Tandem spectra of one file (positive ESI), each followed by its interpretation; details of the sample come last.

{"spectrum_id": "F1", "prec_mz": 265.1546, "z": "1+", "mzs": [75.044, 87.044, 109.065, 131.070, 131.086, 133.065, 135.055, 145.102, 159.117, 161.096, 187.113, 189.092, 201.129, 219.139, 220.098, 229.123, 247.133, 265.156], "intensities": [5, 5, 2, 8, 2, 2, 14, 2, 2, 2, 3, 5, 2, 3, 2, 3, 3, 100], "label": ["C3H7O2+", "C4H7O2+", "C7H9O+", "C6H11O3+", "C10H11+", "C9H9O+", "C7H7N2O+", "C11H13+", "C12H15+", "C11H13O+", "C13H15O+", "C12H13O2+", "", "", "", "", "", "C14H21N2O3+ precursor"]}
Result: Ion formula probably C14H21N2O3+. The call may need more than this one scan. (p = 0.76). Retention 259 s.

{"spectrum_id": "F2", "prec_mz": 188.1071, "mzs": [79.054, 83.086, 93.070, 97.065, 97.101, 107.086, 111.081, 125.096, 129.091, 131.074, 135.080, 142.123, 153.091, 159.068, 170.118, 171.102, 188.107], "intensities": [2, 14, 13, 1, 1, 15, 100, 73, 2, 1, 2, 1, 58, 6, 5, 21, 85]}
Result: Ion formula probably C12H14NO+. Retention 262 s.

{"spectrum_id": "F3", "prec_mz": 265.1647, "z": "1+", "mzs": [85.065, 87.044, 101.060, 103.075, 109.065, 117.091, 123.081, 131.070, 159.117, 173.097, 173.132, 175.133, 187.112, 201.127, 205.122, 219.139, 229.123, 247.133], "intensities": [4, 6, 6, 23, 3, 6, 3, 100, 5, 3, 3, 4, 4, 7, 5, 6, 3, 10], "label": ["", "C4H7O2+", "C5H9O2+", "C5H11O2+", "", "C6H13O2+", "", "C6H11O3+", "", "", "", "", "", "", "", "", "", ""]}
Result: Ion C12H25O6+, likely [M+H]+ of C12H24O6; structure open. (p = 0.73). Retention 289 s.
Structure candidates for C12H24O6 [M+H]+, most likely first: 18-Crown-6, C1COCCOCCOCCOCCOCCO1, p=0.19; CC(O)COC(C)COC(C)COC(C)C(=O)O (in silico), p=0.04; 2-[2-(2-hydroxypropoxy)propoxy]propyl 2-hydroxypropanoate, CC(O)COC(C)COC(C)COC(=O)C(C)O, p=0.03; not listed, p=0.74

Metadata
MS platform: Q Exactive
Run type: blank
Data set: Moorea2021 Diel PearlJam Recharge
